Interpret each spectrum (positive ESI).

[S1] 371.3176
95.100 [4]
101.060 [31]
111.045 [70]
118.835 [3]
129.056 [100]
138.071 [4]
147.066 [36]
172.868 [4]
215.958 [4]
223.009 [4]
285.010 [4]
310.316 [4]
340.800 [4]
Likely Di(2-ethylhexyl) adipate, CCCCC(CC)COC(=O)CCCCC(=O)OCC(CC)CCCC (C22H42O4, [M+H]+). Class: Fatty Acyls. (p = 0.75). Eluted at 729 s.
Peak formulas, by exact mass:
m/z 147.066 C6H11O4+
m/z 129.056 C6H9O3+
m/z 111.045 C6H7O2+
m/z 101.060 C5H9O2+
Ranked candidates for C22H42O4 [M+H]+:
Di(2-ethylhexyl) adipate, CCCCC(CC)COC(=O)CCCCC(=O)OCC(CC)CCCC 0.75
Dioctyl adipate, CCCCCCCCOC(=O)CCCCC(=O)OCCCCCCCC 0.07
something else 0.18

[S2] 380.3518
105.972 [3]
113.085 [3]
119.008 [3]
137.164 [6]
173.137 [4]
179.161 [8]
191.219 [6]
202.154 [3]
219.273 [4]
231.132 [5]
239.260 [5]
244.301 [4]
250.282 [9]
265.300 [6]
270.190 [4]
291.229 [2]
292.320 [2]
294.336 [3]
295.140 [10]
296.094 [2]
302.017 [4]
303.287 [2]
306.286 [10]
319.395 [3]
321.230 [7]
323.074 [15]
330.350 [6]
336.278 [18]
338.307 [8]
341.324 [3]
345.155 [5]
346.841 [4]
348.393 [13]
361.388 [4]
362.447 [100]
Ion formula C22H47NNaO2+; adduct and structure open. Another ion of the same compound would help confirm this. Much of the strong signal is not assigned to this ion. Eluted at 727 s.

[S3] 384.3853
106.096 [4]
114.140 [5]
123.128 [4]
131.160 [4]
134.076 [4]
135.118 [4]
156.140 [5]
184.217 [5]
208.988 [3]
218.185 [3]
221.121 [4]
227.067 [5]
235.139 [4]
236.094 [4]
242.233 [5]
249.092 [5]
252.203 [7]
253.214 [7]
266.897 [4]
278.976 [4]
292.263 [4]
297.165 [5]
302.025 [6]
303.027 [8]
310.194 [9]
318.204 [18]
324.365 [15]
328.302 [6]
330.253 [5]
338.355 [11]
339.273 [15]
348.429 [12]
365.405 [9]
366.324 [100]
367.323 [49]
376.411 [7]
Tentative composition C24H50NO2+. Much of the strong signal is not assigned to this ion. Eluted at 732 s.

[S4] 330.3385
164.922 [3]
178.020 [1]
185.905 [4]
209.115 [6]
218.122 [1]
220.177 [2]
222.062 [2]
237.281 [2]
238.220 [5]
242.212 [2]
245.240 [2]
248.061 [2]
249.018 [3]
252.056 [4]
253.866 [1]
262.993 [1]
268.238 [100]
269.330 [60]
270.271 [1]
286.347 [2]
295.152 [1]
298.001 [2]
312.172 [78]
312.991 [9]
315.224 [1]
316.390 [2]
Tentative composition C20H44NO2+. Much of the strong signal is not assigned to this ion. Eluted at 725 s.

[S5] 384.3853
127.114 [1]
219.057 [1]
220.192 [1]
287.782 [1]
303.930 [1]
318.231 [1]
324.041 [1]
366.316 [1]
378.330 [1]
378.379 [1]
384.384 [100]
Tentative composition C24H50NO2+. Eluted at 732 s.

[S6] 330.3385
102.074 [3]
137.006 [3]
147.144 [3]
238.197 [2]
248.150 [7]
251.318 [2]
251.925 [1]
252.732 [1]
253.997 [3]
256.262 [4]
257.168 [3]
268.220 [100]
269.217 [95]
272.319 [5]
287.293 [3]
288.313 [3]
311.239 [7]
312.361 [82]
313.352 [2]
Tentative composition C20H44NO2+. A better scan would help confirm this. Much of the strong signal is not assigned to this ion. Eluted at 734 s.

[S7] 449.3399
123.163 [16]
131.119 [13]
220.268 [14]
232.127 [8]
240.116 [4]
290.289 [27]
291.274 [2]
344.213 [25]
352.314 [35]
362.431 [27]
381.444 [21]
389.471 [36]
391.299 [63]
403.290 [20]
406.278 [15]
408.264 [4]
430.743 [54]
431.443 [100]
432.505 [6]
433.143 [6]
Tentative composition C26H45N2O4+. A better scan would help confirm this. Much of the strong signal is not assigned to this ion. Eluted at 722 s.

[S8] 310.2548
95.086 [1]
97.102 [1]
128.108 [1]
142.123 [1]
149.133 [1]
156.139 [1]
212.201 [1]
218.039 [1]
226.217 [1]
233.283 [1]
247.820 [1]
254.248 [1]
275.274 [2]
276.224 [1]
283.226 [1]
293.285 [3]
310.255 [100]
Fragments with one fitting formula: 149.133 C11H17+, 97.102 C7H13+, 95.086 C7H11+. Eluted at 730 s.

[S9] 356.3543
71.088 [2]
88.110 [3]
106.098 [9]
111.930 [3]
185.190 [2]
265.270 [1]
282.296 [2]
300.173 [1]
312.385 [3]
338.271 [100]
Ion formula C22H46NO2+; adduct and structure open. Much of the strong signal is not assigned to this ion. Eluted at 734 s.

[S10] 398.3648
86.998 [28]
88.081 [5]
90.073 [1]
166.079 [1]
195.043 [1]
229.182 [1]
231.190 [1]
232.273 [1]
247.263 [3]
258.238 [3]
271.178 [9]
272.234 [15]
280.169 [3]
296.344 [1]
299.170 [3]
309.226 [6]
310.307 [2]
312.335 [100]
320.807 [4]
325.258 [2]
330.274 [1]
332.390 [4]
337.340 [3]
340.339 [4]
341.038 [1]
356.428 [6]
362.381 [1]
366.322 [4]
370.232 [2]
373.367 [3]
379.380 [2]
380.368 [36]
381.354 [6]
Tentative composition C24H48NO3+. Much of the strong signal is not assigned to this ion. Eluted at 739 s.

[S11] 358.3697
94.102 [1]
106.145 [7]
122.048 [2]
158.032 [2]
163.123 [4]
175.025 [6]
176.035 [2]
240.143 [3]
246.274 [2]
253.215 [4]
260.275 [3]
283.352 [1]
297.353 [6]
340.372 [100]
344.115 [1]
Ion formula C22H48NO2+; adduct and structure open. Much of the strong signal is not assigned to this ion. Eluted at 726 s.

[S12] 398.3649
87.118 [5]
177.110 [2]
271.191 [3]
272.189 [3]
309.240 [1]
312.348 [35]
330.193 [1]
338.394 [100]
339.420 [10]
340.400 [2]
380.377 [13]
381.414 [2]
Tentative composition C24H48NO3+. Much of the strong signal is not assigned to this ion. Eluted at 729 s.

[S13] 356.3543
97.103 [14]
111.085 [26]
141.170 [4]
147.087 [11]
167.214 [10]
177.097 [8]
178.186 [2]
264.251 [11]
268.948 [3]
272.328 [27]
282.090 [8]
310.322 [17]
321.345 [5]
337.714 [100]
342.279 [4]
Tentative composition C22H46NO2+. Much of the strong signal is not assigned to this ion. Eluted at 724 s.

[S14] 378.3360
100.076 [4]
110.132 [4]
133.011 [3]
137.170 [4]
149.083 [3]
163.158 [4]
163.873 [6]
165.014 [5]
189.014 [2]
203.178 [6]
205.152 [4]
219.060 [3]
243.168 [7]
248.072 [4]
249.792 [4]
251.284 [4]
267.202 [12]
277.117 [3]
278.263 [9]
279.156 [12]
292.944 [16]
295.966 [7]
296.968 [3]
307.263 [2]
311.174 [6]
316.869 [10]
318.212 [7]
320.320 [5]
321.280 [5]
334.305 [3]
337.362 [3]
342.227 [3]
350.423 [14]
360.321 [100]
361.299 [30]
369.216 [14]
Ion formula C22H45NNaO2+; adduct and structure open. Another ion of the same compound would help confirm this. Eluted at 732 s.

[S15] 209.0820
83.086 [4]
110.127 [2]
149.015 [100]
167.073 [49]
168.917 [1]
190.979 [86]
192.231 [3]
Tentative composition C11H13O4+. A better scan would help confirm this. Much of the strong signal is not assigned to this ion. Eluted at 720 s.

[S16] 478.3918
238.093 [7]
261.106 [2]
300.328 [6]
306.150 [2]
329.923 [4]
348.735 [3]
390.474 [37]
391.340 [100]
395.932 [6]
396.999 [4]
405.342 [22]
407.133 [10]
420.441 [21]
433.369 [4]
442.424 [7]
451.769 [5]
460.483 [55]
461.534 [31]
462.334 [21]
Ion formula C29H52NO4+; adduct and structure open. Much of the strong signal is not assigned to this ion. Eluted at 722 s.

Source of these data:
Species: Homo sapiens
Instrument: LTQ Orbitrap Velos
Study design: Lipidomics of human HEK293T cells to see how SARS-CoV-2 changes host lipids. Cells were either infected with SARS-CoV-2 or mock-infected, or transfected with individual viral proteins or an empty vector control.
Material: cells
Time: 48 h
Treatment: GFP plasmid
Strain: HEK293T
Data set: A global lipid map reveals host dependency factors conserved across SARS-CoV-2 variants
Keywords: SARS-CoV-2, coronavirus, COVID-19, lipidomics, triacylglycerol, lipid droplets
